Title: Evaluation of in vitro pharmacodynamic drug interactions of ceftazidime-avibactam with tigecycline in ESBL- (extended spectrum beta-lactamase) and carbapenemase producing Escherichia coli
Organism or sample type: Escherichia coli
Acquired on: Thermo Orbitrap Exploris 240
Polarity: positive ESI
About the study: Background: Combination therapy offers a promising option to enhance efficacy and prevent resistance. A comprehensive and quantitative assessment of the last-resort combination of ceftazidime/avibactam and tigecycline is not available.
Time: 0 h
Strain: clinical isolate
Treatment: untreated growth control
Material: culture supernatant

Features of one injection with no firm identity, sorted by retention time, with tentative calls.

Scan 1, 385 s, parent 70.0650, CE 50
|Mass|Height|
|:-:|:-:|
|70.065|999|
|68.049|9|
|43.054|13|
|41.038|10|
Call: The ion is C4H8N+.
Peaks:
  70.065: precursor
  43.054: C3H7+ (loss of HCN)
  41.038: C3H5+ (loss of CH3N)

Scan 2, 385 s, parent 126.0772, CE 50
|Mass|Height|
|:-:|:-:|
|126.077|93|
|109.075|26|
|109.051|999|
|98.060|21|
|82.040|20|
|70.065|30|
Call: Ion C4H8N5+, likely [M+H]+ of C4H7N5; structure open. Class: Azoles.
Peaks:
  126.077: precursor
  109.051: C4H5N4+ (loss of NH3)
Chance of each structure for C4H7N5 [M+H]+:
  4-amino-1H-imidazole-5-carboximidamide, N=C(N)c1[nH]cnc1N: 0.45
  other: 0.55

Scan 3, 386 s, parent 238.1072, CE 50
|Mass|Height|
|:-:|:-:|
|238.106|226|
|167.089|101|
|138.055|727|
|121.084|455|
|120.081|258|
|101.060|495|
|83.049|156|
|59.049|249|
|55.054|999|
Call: Ion C12H16NO4+, likely [M]+ of C12H16NO4; structure open. The spectrum may be mixed.
Peaks:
  238.106: precursor
  138.055: C7H8NO2+ (loss of C5H8O2)
  120.081: C8H10N+ (loss of C4H6O4)
  101.060: C5H9O2+ (loss of C7H7NO2)
  83.049: C5H7O+ (loss of C7H9NO3)
  59.049: C3H7O+ (loss of C9H9NO3)
  55.054: C4H7+ (loss of C8H9NO4)
Chance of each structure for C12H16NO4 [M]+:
  Cc1ccc(C(=O)O)c[n+]1CCCCC(=O)O (in silico): 0.14
  Cc1cc(C(=O)O)cc[n+]1CCCCC(=O)O (in silico): 0.03
  other: 0.83

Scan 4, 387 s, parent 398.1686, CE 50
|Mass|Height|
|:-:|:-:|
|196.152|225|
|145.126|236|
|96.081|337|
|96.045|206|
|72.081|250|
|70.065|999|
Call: Tentatively Glu-Ile-Val, CCC(C)C(NC(=O)C(N)CCC(=O)O)C(=O)NC(C(=O)O)C(C)C or a related isomer (C16H29N3O6, [M+K]+). Another ion of the same compound would help confirm this.
Peaks:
  96.081: C6H10N+
  96.045: C5H6NO+
  72.081: C4H10N+
  70.065: C4H8N+

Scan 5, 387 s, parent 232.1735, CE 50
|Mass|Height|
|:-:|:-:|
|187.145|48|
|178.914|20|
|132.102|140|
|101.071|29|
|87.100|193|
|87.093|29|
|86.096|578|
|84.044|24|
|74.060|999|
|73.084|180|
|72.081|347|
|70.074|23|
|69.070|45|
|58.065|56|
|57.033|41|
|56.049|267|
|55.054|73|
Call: Tentatively H-Ile-Val-OH, CCC(C)C(N)C(=O)NC(C(=O)O)C(C)C or a related isomer (C11H22N2O3, [M+H]+). Class: Carboxylic acids and derivatives. The selected precursor is its M+1 isotope peak.

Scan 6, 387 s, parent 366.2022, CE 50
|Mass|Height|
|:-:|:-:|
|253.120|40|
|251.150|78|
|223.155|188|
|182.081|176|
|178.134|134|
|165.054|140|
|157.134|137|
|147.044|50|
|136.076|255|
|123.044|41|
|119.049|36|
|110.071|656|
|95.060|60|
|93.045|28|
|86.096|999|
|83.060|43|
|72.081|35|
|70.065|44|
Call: Tentatively Ile-Ala-Tyr, CCC(C)C(N)C(=O)NC(C)C(=O)NC(Cc1ccc(O)cc1)C(=O)O or a related isomer (C18H27N3O5, [M+H]+).
Peaks:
  182.081: C9H12NO3+ (loss of C9H16N2O2)
  178.134: C10H16N3+ (loss of C8H12O5)
  165.054: C9H9O3+
  157.134: C8H17N2O+
  147.044: C9H7O2+
  136.076: C8H10NO+
  123.044: C7H7O2+
  110.071: C5H8N3+
  95.060: C5H7N2+
  86.096: C5H12N+
  83.060: C4H7N2+
  70.065: C4H8N+
Chance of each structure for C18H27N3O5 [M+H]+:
  Leu-Ala-Tyr, CC(C)CC(N)C(=O)NC(C)C(=O)NC(Cc1ccc(O)cc1)C(=O)O: 0.16
  Ile-Ala-Tyr, CCC(C)C(N)C(=O)NC(C)C(=O)NC(Cc1ccc(O)cc1)C(=O)O: 0.10
  other: 0.74

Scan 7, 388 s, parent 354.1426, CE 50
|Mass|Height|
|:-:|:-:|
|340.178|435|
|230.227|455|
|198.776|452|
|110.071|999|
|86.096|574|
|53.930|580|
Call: Best ion formula, uncertain: C14H25KN3O5+. Another ion of the same compound would help confirm this. Some main peaks are unassigned, so the spectrum may be mixed.

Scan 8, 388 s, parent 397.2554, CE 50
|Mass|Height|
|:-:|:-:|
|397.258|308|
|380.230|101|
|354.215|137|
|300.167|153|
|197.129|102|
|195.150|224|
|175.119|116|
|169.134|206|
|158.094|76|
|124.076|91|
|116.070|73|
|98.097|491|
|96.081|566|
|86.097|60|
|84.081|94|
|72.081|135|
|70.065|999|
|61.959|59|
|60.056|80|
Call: Best ion formula, uncertain: C18H33N6O4+.
Peaks:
  397.258: precursor
  300.167: C12H22N5O4+ (loss of C6H11N)
  197.129: C10H17N2O2+
  195.150: C11H19N2O+
  175.119: C6H15N4O2+
  169.134: C9H17N2O+
  124.076: C7H10NO+
  116.070: C5H10NO2+
  98.097: C6H12N+
  96.081: C6H10N+
  86.097: C5H12N+
  84.081: C5H10N+
  72.081: C4H10N+
  70.065: C4H8N+

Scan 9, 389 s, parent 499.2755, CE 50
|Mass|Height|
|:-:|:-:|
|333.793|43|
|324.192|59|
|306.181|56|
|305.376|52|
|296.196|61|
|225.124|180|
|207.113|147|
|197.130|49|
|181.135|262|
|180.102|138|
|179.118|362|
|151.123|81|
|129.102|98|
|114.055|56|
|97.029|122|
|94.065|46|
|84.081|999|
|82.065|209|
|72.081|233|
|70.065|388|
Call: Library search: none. Candidate ion formulas, none certain: C23H39N4O8+ (85% of fragment height). Small ions: 151.123 C9H15N2+, 129.102 C6H13N2O+, 114.055 C5H8NO2+, 97.029 C5H5O2+, 84.081 C5H10N+, 82.065 C5H8N+, 72.081 C4H10N+, 70.065 C4H8N+.

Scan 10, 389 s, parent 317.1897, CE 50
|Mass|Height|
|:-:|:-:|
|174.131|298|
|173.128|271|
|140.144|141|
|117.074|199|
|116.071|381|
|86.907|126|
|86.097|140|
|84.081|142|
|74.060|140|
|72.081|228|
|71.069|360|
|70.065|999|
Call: Ion C14H26N3O5+, likely [M+H]+ of C14H25N3O5; structure open. The selected precursor is its M+1 isotope peak.

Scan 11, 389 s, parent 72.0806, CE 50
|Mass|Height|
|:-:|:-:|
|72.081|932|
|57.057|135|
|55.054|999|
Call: The ion is C4H10N+. May be an in-source fragment.
Peaks:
  72.081: precursor
  55.054: C4H7+ (loss of NH3)

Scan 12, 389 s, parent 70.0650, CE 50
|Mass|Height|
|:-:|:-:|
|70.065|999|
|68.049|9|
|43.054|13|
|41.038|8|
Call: The ion is C4H8N+.
Peaks:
  70.065: precursor
  43.054: C3H7+ (loss of HCN)
  41.038: C3H5+ (loss of CH3N)

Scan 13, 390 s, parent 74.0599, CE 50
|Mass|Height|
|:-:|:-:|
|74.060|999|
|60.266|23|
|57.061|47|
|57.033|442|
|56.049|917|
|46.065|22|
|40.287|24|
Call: The ion is C3H8NO+. May be an in-source fragment.
Peaks:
  74.060: precursor
  57.033: C3H5O+ (loss of NH3)
  56.049: C3H6N+ (loss of H2O)

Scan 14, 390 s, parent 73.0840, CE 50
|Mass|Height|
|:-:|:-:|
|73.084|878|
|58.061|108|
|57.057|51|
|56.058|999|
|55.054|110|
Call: The ion is C4H10N+. The selected precursor is its M+1 isotope peak.

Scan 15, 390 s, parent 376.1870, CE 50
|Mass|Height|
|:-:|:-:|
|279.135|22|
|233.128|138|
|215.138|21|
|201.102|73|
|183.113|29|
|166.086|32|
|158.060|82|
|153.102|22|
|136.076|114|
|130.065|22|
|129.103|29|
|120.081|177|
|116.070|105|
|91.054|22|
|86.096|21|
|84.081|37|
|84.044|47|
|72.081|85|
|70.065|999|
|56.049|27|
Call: Tentatively Pro-Tyr-Pro, O=C(NC(Cc1ccc(O)cc1)C(=O)N1CCCC1C(=O)O)C1CCCN1 or a related isomer (C19H25N3O5, [M+H]+).
Peaks:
  233.128: C13H17N2O2+ (loss of C6H9NO3)
  201.102: C12H13N2O+ (loss of C7H13NO4)
  158.060: C10H8NO+
  136.076: C8H10NO+
  120.081: C8H10N+
  116.070: C5H10NO2+
  84.044: C4H6NO+
  72.081: C4H10N+
  70.065: C4H8N+
Chance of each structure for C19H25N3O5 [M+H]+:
  Pro-Tyr-Pro, O=C(NC(Cc1ccc(O)cc1)C(=O)N1CCCC1C(=O)O)C1CCCN1: 0.24
  other: 0.76

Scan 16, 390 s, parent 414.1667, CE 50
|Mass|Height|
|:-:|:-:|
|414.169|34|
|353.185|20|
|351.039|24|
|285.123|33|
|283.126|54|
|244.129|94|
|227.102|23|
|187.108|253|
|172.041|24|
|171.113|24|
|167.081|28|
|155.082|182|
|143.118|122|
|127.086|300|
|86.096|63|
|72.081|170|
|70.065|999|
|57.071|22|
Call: Tentatively Glu-Leu-Met, CSCCC(NC(=O)C(CC(C)C)NC(=O)C(N)CCC(=O)O)C(=O)O or a related isomer (C16H29N3O6S, [M+Na]+). Another ion of the same compound would help confirm this. The spectrum may be mixed.
Peaks:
  414.169: precursor
  283.126: C11H20N2NaO5+ (loss of C5H9NOS)
  244.129: C10H18N3O4+ (loss of C6H11NaO2S)
  187.108: C8H15N2O3+
  155.082: C7H11N2O2+
  143.118: C7H15N2O+
  127.086: C6H11N2O+
  86.096: C5H12N+
  72.081: C4H10N+
  70.065: C4H8N+

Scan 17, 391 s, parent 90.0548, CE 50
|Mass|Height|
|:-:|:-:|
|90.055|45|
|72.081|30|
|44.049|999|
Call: Tentatively Alanine, CC(N)C(=O)O (C3H7NO2, [M+H]+). Class: Carboxylic acids and derivatives.
Peaks:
  90.055: precursor
  44.049: C2H6N+ (loss of CH2O2)
Chance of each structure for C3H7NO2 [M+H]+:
  Alanine, CC(N)C(=O)O: 0.51
  Sarcosine, CNCC(=O)O: 0.13
  other: 0.36

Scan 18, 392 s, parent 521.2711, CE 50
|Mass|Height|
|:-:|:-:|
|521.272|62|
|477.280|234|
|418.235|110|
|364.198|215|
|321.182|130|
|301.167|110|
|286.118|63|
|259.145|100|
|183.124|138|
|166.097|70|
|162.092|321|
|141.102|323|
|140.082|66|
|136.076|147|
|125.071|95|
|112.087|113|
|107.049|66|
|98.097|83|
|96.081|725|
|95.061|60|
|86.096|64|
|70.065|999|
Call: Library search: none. No formula scored well. Small ions: 141.102 C7H13N2O+, 140.082 C6H10N3O+, 136.076 C8H10NO+, 112.087 C5H10N3+, 107.049 C7H7O+, 96.081 C6H10N+, 95.061 C5H7N2+, 86.096 C5H12N+, 70.065 C4H8N+.

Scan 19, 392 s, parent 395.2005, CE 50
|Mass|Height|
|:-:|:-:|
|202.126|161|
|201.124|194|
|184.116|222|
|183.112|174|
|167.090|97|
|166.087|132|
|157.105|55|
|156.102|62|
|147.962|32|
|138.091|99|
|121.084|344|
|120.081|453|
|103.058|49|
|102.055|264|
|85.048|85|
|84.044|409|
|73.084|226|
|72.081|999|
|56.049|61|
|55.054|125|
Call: [M+H]+ of C19H27N3O6; probably Glu-Val-Phe, CC(C)C(NC(=O)C(N)CCC(=O)O)C(=O)NC(Cc1ccccc1)C(=O)O or a near isomer. Class: Polypeptides. The selected precursor is its M+1 isotope peak.

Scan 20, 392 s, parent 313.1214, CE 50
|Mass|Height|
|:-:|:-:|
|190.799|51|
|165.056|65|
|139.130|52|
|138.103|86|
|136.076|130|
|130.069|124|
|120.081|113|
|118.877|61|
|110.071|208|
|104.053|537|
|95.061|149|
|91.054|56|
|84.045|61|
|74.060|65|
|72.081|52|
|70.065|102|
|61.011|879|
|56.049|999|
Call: [M+H]+ of C14H20N2O4S; probably Methionyl-tyrosine, CSCCC(N)C(=O)NC(Cc1ccc(O)cc1)C(=O)O or a near isomer. Class: Carboxylic acids and derivatives.
Peaks:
  136.076: C8H10NO+ (loss of C6H11NO3S)
  130.069: C6H12NS+ (loss of C8H9NO4)
  120.081: C8H10N+ (loss of C6H11NO4S)
  104.053: C4H10NS+
  95.061: C5H7N2+
  91.054: C7H7+
  84.045: C4H6NO+
  74.060: C3H8NO+
  72.081: C4H10N+
  70.065: C4H8N+
  61.011: C2H5S+
  56.049: C3H6N+
Chance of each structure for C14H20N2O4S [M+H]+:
  Methionyl-tyrosine, CSCCC(N)C(=O)NC(Cc1ccc(O)cc1)C(=O)O: 0.74
  CSCCC(N)C(=O)Oc1ccc(CC(N)C(=O)O)cc1: 0.04
  other: 0.22

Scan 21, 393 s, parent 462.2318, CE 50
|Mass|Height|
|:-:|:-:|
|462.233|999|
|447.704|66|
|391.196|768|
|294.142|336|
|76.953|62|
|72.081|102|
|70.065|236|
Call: Ion C20H33N5NaO6+, likely [M+Na]+ of C20H33N5O6; structure open. Class: Polypeptides.
Peaks:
  462.233: precursor
  391.196: C17H28N4NaO5+ (loss of C3H5NO)
  294.142: C12H21N3NaO4+ (loss of C8H12N2O2)
  72.081: C4H10N+
  70.065: C4H8N+

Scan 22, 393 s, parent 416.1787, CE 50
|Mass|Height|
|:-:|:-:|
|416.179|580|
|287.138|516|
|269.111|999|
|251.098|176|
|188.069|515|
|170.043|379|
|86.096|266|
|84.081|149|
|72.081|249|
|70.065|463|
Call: [M+Na]+ of C19H27N3O6; probably Glu-Val-Phe, CC(C)C(NC(=O)C(N)CCC(=O)O)C(=O)NC(Cc1ccccc1)C(=O)O or a near isomer.
Peaks:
  416.179: precursor
  287.138: C16H19N2O3+ (loss of C3H8NNaO3)
  269.111: C10H18N2NaO5+ (loss of C9H9NO)
  188.069: C9H11NNaO2+
  86.096: C5H12N+
  84.081: C5H10N+
  72.081: C4H10N+
  70.065: C4H8N+
Chance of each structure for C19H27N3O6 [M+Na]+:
  Glu-Val-Phe, CC(C)C(NC(=O)C(N)CCC(=O)O)C(=O)NC(Cc1ccccc1)C(=O)O: 0.79
  other: 0.21
